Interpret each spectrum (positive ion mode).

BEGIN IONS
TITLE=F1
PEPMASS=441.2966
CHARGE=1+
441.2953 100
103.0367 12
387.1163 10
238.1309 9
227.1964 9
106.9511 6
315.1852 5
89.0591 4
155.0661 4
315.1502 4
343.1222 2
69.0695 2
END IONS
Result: Small ions: 89.0591 C4H9O2+, 69.0695 C5H9+. Often a marker: 89.0591 (polyethylene glycol unit); isomers are possible. Eluted at 1117 s.

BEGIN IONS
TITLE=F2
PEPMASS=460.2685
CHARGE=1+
119.0862 100 C9H11+
107.0869 44
69.0341 21 C4H5O+
135.0832 13
120.0888 12
136.0842 9
91.0543 9 C7H7+
111.0438 7 C6H7O2+
55.0176 7 C3H3O+
71.0493 6 C4H7O+
57.0340 5 C3H5O+
83.0483 4 C5H7O+
81.0336 4
82.0383 3
END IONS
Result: Best ion formula, uncertain: C26H38NO6+. This scan alone may not settle the call. Estimated probability 0.85. Eluted at 1118 s.

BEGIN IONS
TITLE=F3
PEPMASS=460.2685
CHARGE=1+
119.0864 100 C9H11+
107.0865 64 C8H11+
57.0346 24 C3H5O+
91.0549 23 C7H7+
55.0547 15 C4H7+
159.1044 10 C11H13N+•
135.1010 10 C6H15O3+
69.0333 9 C4H5O+
105.0686 8
108.0890 7
135.0788 7
133.0659 7 C9H9O+
55.0177 7 C3H3O+
79.0554 6
END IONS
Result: Best ion formula, uncertain: C26H38NO6+. This scan alone may not settle the call. Estimated probability 0.85. Eluted at 1118 s.

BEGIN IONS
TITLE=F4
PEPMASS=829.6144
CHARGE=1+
829.6180 100 precursor
105.0685 5
191.1799 4 C14H23+
695.4349 4
311.1498 3 C16H23O6+
321.2397 3 C18H34NaO3+
531.3686 2
59.0487 2 C3H7O+
417.2592 1
543.4107 1
814.9409 1
355.0775 1
658.5219 1
101.0729 1
END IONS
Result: Best ion formula, uncertain: C48H86NaO9+. Eluted at 1119 s.

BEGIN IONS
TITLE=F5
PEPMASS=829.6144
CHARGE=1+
829.6202 100 precursor
531.3660 23 C30H52NaO6+
657.5092 14
658.5071 13
532.3699 10
109.1029 7
195.1016 7 C11H15O3+
97.1012 6 C7H13+
337.2802 6
303.2666 5 C19H36NaO+
161.1311 4
87.0441 4 C4H7O2+
750.3092 3
323.2480 3
END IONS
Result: Best ion formula, uncertain: C48H86NaO9+. Eluted at 1119 s.

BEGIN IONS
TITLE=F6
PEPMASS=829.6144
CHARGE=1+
95.0859 100 C7H11+
155.1065 57 C9H15O2+
109.1005 57 C8H13+
67.0552 40 C5H7+
531.3639 38
81.0695 35 C6H9+
83.0868 30
97.1010 28 C7H13+
218.1613 22
183.0613 21
229.1457 18
121.1000 17
69.0714 16
281.0507 16
END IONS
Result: Best ion formula, uncertain: C48H86NaO9+. Eluted at 1119 s.

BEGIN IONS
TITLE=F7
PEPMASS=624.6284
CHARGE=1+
624.6299 100 precursor
311.2942 10 C20H39O2+
340.3578 10 C22H46NO+
312.2976 3
341.3634 2
382.3349 1
88.0747 1
383.3281 1
340.2939 1
69.0690 1 C5H9+
490.2286 1
85.0998 1
END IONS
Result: The ion is C40H82NO3+. This scan alone may not settle the call. Estimated probability 0.90. Eluted at 1119 s.

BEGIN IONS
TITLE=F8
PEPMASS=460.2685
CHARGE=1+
119.0855 100 C9H11+
107.0866 32 C8H11+
120.0889 29
135.0811 22 C9H11O+
69.0346 13
57.0341 7 C3H5O+
137.0852 5
89.0592 5
112.0462 4
161.0981 4
133.0658 4
91.0541 4
81.0340 4
150.0980 4
END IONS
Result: Best ion formula, uncertain: C26H38NO6+. This scan alone may not settle the call. Estimated probability 0.85. Eluted at 1120 s.

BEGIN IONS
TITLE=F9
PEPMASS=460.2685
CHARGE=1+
119.0854 100 C9H11+
107.0857 67 C8H11+
91.0541 32 C7H7+
57.0332 15 C3H5O+
69.0339 11 C4H5O+
61.0281 8 C2H5O2+
83.0479 8
73.0294 7 C3H5O2+
63.0228 7 C5H3+
85.0279 6 C4H5O2+
53.0388 5 C4H5+
71.0489 4
104.0648 3
81.0334 3
END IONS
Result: Best ion formula, uncertain: C26H38NO6+. This scan alone may not settle the call. Estimated probability 0.85. Eluted at 1120 s.

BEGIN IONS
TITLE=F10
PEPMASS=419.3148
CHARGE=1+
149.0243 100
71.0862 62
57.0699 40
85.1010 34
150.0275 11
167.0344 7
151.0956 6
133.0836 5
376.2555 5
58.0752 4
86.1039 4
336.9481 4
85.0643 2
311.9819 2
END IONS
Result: Small ions: 85.1010 C6H13+, 71.0862 C5H11+, 57.0699 C4H9+. Eluted at 1120 s.

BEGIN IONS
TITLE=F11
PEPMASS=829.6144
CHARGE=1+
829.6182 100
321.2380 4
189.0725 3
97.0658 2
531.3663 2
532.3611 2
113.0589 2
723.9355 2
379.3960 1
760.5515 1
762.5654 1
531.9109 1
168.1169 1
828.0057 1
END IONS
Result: Best ion formula, uncertain: C48H86NaO9+. This scan alone may not settle the call. Eluted at 1120 s.

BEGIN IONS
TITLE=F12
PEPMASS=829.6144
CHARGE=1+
829.6170 100 precursor
531.3675 33
532.3691 16
657.5095 11
658.5114 10
87.0459 7
162.8204 5
195.0988 5 C9H16NaO3+
84.0896 4
67.0541 3 C5H7+
149.1317 3
109.1015 3 C8H13+
81.0683 3
321.2385 3
END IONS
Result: Best ion formula, uncertain: C48H86NaO9+. Eluted at 1121 s.

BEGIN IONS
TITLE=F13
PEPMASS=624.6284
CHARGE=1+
624.6292 100 precursor
340.3569 9 C22H46NO+
311.2956 5 C20H39O2+
341.3608 2
70.0662 2 C4H8N+
312.2984 1
87.0445 1 C4H7O2+
341.2493 1
622.3951 1
END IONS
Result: Tentatively 2-[2-hydroxyethyl(octadecyl)amino]ethyl octadecanoate, CCCCCCCCCCCCCCCCCCN(CCO)CCOC(=O)CCCCCCCCCCCCCCCCC or a related isomer (C40H81NO3, [M+H]+). Estimated probability 0.69. Eluted at 1121 s.
Chance of each structure for C40H81NO3 [M+H]+: 2-[2-hydroxyethyl(octadecyl)amino]ethyl octadecanoate, CCCCCCCCCCCCCCCCCCN(CCO)CCOC(=O)CCCCCCCCCCCCCCCCC: 0.69; none of these: 0.31

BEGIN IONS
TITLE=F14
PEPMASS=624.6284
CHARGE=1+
340.3577 100 C22H46NO+
311.2951 86 C20H39O2+
341.3613 26
312.2968 19
624.6277 11 precursor
102.0920 8 C5H12NO+
88.0761 7 C4H10NO+
57.0711 6
358.3675 5 C22H48NO2+
342.3631 4
71.0864 3
85.1029 2
359.3720 2
313.2984 2
END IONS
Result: Likely 2-[2-hydroxyethyl(octadecyl)amino]ethyl octadecanoate, CCCCCCCCCCCCCCCCCCN(CCO)CCOC(=O)CCCCCCCCCCCCCCCCC or a close isomer (C40H81NO3, [M+H]+). Likely class: Fatty Acyls. Estimated probability 0.71. Eluted at 1121 s.
Chance of each structure for C40H81NO3 [M+H]+: 2-[2-hydroxyethyl(octadecyl)amino]ethyl octadecanoate, CCCCCCCCCCCCCCCCCCN(CCO)CCOC(=O)CCCCCCCCCCCCCCCCC: 0.71; none of these: 0.29

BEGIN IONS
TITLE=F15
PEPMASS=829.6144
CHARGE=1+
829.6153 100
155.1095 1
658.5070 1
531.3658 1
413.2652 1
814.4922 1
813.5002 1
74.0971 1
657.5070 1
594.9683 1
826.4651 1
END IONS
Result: Best ion formula, uncertain: C48H86NaO9+. This scan alone may not settle the call. Eluted at 1121 s.

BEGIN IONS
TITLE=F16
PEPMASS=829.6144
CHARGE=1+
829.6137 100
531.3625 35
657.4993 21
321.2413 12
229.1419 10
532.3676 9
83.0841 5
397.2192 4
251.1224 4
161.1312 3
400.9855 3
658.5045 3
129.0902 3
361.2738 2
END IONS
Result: Likely siloxane background ion. This scan alone may not settle the call. Estimated probability 0.93. Eluted at 1121 s.

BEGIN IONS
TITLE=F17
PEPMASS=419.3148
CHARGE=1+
149.0237 100 C8H5O3+
71.0865 77 C5H11+
57.0709 47 C4H9+
85.1021 12 C6H13+
86.1057 9
150.0263 7
376.2589 6
262.0758 3
364.1968 3
58.0733 2
167.0331 2
END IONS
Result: Tentatively Diisononyl phthalate, CC(C)CCCCCCOC(=O)c1ccccc1C(=O)OCCCCCCC(C)C or a related isomer (C26H42O4, [M+H]+). This scan alone may not settle the call. Estimated probability 0.57. Eluted at 1122 s.

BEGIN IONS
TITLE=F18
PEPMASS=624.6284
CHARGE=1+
624.6295 100 precursor
340.3569 10 C22H46NO+
311.2941 10 C20H39O2+
341.3604 2
312.2963 1
358.3705 1
81.0715 1
88.0703 1
184.0737 1
369.3792 1
362.2230 1
415.2570 1
265.0960 1
223.0625 1
END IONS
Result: The ion is C40H82NO3+. This scan alone may not settle the call. Estimated probability 0.97. Eluted at 1123 s.
Chance of each structure for C40H81NO3 [M+H]+: 2-[2-hydroxyethyl(octadecyl)amino]ethyl octadecanoate, CCCCCCCCCCCCCCCCCCN(CCO)CCOC(=O)CCCCCCCCCCCCCCCCC: 0.43; none of these: 0.57

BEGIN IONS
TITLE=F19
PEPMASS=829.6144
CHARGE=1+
829.6165 100 precursor
657.5051 2 C39H70NaO6+
531.3657 2 C30H52NaO6+
67.0550 1 C5H7+
695.0680 1
798.4456 1
344.3294 1
137.1308 1
532.3845 1
532.9537 1
659.5236 1
509.3783 1
438.9716 1
END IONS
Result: Best ion formula, uncertain: C48H86NaO9+. Eluted at 1123 s.

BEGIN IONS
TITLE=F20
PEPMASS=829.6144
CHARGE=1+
531.3660 100 C30H52NaO6+
81.0716 81
67.0552 80 C5H7+
532.3699 72
69.0704 69 C5H9+
83.0859 51 C6H11+
109.1007 51 C8H13+
321.2381 46
97.1007 40 C7H13+
155.1057 33
107.0847 32 C8H11+
57.0710 28
658.5118 24
123.1180 21 C9H15+
END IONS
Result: Best ion formula, uncertain: C48H86NaO9+. Eluted at 1123 s.

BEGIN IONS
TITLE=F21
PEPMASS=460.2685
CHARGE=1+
119.0859 100 C9H11+
107.0852 60 C8H11+
91.0545 38 C7H7+
108.0891 16
69.0329 14 C4H5O+
120.0900 12
57.0341 12 C3H5O+
61.0289 11 C2H5O2+
83.0490 9 C5H7O+
272.1406 9
87.0433 7 C4H7O2+
115.0521 6
55.0546 6 C4H7+
103.0376 6
END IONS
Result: Best ion formula, uncertain: C26H38NO6+. This scan alone may not settle the call. Estimated probability 0.85. Eluted at 1124 s.

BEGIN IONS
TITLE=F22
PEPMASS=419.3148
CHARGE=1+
149.0237 100 C8H5O3+
57.0708 95 C4H9+
71.0862 63 C5H11+
121.0276 14 C7H5O2+
186.0782 12
262.0830 12
151.0283 11
154.0782 9
87.0442 8 C4H7O2+
201.1030 8
222.1277 8
85.1023 6
381.1613 5
318.1721 5
END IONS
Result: Tentatively Diisononyl phthalate, CC(C)CCCCCCOC(=O)c1ccccc1C(=O)OCCCCCCC(C)C or a related isomer (C26H42O4, [M+H]+). This scan alone may not settle the call. Estimated probability 0.57. Eluted at 1124 s.

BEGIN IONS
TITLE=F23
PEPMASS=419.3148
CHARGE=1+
57.0705 100 C4H9+
149.0244 99 C8H5O3+
121.0286 70 C7H5O2+
71.0863 45 C5H11+
65.0392 45 C5H5+
93.0325 41
186.0500 32
214.1229 22
150.0276 14
113.0585 14
235.1272 9
225.1022 8
105.0698 8 C8H9+
58.0751 4
END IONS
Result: The ion is C26H43O4+. This scan alone may not settle the call. Estimated probability 0.97. Eluted at 1124 s.
Chance of each structure for C26H42O4 [M+H]+: Diisononyl phthalate, CC(C)CCCCCCOC(=O)c1ccccc1C(=O)OCCCCCCC(C)C: 0.26; Dinonyl phthalate, CCCCCCCCCOC(=O)c1ccccc1C(=O)OCCCCCCCCC: 0.04; Octyl decyl phthalate, CCCCCCCCCCOC(=O)c1ccccc1C(=O)OCCCCCCCC: 0.04; none of these: 0.66

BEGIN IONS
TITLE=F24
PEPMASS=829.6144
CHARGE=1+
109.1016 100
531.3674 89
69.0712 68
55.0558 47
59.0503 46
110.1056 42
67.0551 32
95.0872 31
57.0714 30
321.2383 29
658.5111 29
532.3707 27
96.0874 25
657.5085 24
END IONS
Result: Best ion formula, uncertain: C48H86NaO9+. This scan alone may not settle the call. Eluted at 1125 s.

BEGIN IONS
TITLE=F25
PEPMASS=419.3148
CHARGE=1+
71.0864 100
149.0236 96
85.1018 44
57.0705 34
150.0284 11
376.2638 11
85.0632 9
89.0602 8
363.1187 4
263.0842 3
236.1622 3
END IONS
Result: Small ions: 89.0602 C4H9O2+, 85.1018 C6H13+, 57.0705 C4H9+. Eluted at 1126 s.

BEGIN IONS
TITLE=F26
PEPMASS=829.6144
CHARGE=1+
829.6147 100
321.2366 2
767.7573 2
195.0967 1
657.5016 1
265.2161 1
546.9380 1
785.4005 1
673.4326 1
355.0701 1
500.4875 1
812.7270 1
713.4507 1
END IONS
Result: Best ion formula, uncertain: C48H86NaO9+. This scan alone may not settle the call. Eluted at 1127 s.

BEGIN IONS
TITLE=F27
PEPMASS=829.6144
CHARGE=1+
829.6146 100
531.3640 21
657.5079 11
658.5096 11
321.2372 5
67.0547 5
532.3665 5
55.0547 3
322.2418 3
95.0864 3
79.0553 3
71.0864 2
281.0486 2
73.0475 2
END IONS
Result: Likely siloxane background ion. This scan alone may not settle the call. Estimated probability 0.93. Eluted at 1127 s.

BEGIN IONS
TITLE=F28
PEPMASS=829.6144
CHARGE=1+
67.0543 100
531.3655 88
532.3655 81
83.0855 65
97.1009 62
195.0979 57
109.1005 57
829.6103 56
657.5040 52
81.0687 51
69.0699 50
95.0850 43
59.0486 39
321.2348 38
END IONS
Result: Small ions: 97.1009 C7H13+, 95.0850 C7H11+, 83.0855 C6H11+, 69.0699 C5H9+, 67.0543 C5H7+, 59.0486 C3H7O+. Eluted at 1127 s.

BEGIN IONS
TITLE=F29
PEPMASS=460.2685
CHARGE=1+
119.0851 100 C9H11+
135.0798 66 C9H11O+
107.0852 32 C8H11+
120.0887 24
89.0584 12
136.0823 10
83.0476 7
123.0890 6
71.0482 5
69.0323 5
61.0271 4
85.0276 4
57.0329 4
81.0335 4
END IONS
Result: The ion is C26H38NO6+. This scan alone may not settle the call. Estimated probability 0.91. Eluted at 1127 s.

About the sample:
Organism: Tolypocladium inflatum
Acquired on: 6545 Q-TOF LC/MS
Preparation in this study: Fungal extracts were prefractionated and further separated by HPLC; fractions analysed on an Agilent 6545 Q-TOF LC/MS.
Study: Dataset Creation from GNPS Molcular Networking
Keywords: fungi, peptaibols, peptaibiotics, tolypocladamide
